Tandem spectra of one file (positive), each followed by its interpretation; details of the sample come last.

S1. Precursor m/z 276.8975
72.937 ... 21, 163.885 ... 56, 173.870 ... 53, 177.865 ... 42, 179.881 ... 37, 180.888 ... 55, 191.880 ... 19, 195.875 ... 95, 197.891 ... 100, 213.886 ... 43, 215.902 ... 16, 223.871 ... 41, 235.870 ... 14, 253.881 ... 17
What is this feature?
Likely inorganic or metal-containing ion. RT 18.6 min.

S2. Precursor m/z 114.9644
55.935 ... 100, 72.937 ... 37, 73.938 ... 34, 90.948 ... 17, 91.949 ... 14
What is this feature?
Likely inorganic or metal-containing ion. RT 18.6 min.

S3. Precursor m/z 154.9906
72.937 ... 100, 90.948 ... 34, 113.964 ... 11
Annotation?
Likely inorganic or metal-containing ion. RT 18.6 min.

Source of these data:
Organism or sample type: Piper
Mass spectrometer: Orbitrap ID-X
Preparation in this study: Leaf tissue extracted with ethanol/water (75:25); LC-HRMS on Orbitrap ID-X, dd-MS2 acquisition, 1 uL injection.
Method: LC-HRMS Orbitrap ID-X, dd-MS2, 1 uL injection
Extract: ethanol/water 75:25
Material: leaf
Title: Piper Plants LC-HRMS Screening
Repository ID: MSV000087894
